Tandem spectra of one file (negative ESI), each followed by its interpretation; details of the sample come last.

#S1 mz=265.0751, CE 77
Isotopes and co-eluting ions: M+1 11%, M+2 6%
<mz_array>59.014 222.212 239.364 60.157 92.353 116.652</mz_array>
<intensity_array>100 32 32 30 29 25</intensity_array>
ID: Ion formula C10H17O6S-; adduct and structure open. A better scan would help confirm this. Some main peaks are unassigned, so the spectrum may be mixed. RT 716 s.

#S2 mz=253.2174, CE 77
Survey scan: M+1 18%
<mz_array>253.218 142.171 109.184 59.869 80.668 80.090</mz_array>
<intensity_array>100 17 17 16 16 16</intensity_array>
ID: Ion formula C16H29O2-; adduct and structure open. A better scan would help confirm this. RT 718 s.

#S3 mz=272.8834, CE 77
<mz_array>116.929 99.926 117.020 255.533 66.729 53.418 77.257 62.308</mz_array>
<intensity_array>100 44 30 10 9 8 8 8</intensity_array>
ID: Likely inorganic or metal-containing ion. RT 716 s.

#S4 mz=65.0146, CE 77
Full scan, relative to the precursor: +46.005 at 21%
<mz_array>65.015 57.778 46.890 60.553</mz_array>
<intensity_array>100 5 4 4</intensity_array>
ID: Ion formula C3HN2-; adduct and structure open. A better scan would help confirm this. RT 720 s.

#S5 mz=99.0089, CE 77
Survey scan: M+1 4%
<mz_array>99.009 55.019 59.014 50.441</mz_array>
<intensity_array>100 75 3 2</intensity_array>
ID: Precursor loses CO2 to 55.019. Likely formula C4H4O3 ([M-H]-, ion C4H3O3-). RT 719 s.
Ranked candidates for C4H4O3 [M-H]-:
Succinic anhydride, O=C1CCC(=O)O1 31%
2-hydroxybuta-2,3-dienoic acid, C=C=C(O)C(=O)O 6%
4-oxobut-3-enoic acid, O=C=CCC(=O)O 4%
3-methyloxirene-2-carboxylic acid, CC1=C(C(=O)O)O1 4%
not listed 55%

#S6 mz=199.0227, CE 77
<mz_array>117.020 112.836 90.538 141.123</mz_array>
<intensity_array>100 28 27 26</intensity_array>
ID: Tentative composition C6H8NaO6-. This ion alone may not settle the call. RT 718 s.

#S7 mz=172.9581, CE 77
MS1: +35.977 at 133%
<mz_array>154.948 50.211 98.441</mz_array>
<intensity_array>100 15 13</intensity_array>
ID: Precursor loses H2O to 154.948. Ion formula C2H5O5S2-; adduct and structure open. A better scan would help confirm this. RT 717 s.

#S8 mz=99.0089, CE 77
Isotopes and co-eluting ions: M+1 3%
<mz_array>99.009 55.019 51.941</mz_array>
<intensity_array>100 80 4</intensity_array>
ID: Precursor loses CO2 to 55.019. Likely formula C4H4O3 ([M-H]-, ion C4H3O3-). A better scan would help confirm this. RT 716 s.
Ranked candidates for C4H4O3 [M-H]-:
Succinic anhydride, O=C1CCC(=O)O1 31%
not listed 69%

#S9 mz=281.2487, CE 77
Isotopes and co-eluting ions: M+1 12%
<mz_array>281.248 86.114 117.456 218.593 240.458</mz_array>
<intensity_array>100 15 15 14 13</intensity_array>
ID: Ion formula C18H33O2-; adduct and structure open. A better scan would help confirm this. RT 716 s.

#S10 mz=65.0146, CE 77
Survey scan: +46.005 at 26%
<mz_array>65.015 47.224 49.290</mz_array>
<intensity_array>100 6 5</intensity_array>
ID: Tentative composition C3HN2-. A better scan would help confirm this. RT 716 s.

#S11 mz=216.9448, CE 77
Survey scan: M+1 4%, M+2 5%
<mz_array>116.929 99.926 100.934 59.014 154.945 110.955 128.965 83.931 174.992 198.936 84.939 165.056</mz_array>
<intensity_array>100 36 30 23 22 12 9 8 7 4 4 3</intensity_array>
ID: Likely inorganic or metal-containing ion. RT 721 s.

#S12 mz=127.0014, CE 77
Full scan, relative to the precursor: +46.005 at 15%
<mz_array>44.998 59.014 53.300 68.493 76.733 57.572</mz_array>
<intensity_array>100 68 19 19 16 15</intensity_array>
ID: Reads as salt cluster ion (C3H4O4Na-). RT 721 s.

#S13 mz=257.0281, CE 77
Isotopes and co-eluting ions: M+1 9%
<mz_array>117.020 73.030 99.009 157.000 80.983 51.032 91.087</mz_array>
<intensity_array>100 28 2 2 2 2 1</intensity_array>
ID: No formula scored well. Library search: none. RT 719 s.

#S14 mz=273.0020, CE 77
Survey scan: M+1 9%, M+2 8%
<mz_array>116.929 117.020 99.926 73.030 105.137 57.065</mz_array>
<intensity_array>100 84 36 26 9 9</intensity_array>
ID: No formula scored well. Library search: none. RT 719 s.

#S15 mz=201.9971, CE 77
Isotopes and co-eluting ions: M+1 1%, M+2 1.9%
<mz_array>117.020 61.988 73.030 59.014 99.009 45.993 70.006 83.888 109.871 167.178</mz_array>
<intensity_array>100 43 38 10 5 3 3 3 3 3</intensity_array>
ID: No formula scored well. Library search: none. RT 717 s.

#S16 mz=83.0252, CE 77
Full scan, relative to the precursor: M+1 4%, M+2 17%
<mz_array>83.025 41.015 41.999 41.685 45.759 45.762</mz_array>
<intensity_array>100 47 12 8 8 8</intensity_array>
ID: Precursor loses C2H2O to 41.015. Likely formula C3H4N2O ([M-H]-, ion C3H3N2O-). RT 718 s.
Ranked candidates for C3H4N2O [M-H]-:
N-cyanoacetamide, CC(=O)NC#N 35%
not listed 65%

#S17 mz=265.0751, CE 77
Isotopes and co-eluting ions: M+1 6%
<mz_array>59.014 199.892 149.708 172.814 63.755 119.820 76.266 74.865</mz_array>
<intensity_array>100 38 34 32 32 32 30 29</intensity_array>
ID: Ion formula C10H17O6S-; adduct and structure open. A better scan would help confirm this. Some main peaks are unassigned, so the spectrum may be mixed. RT 720 s.

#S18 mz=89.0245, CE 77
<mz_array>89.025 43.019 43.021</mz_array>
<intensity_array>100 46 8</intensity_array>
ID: Precursor loses CH2O2 to 43.019. Ion formula C3H5O3-; adduct and structure open. A better scan would help confirm this. RT 718 s.

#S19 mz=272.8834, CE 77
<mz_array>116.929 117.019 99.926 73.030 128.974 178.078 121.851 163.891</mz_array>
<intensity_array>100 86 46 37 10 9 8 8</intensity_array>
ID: Likely inorganic or metal-containing ion. The spectrum may be mixed. RT 720 s.

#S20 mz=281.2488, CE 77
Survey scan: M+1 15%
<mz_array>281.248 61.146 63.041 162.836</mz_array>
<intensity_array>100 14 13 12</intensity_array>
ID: Ion formula C18H33O2-; adduct and structure open. A better scan would help confirm this. RT 721 s.

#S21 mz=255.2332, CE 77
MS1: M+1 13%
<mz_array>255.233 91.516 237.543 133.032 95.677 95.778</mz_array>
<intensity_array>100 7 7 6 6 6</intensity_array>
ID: Tentative composition C16H31O2-. A better scan would help confirm this. RT 718 s.

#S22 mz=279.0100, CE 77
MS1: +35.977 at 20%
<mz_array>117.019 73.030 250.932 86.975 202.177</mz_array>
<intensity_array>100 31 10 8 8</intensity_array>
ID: No formula scored well. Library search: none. RT 721 s.

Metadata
Organism: Escherichia coli
Instrument: Thermo Orbitrap Exploris 240
Time: 0 h
Treatment: untreated growth control
Material: bacterial cell pellet
Strain: clinical isolate
Project: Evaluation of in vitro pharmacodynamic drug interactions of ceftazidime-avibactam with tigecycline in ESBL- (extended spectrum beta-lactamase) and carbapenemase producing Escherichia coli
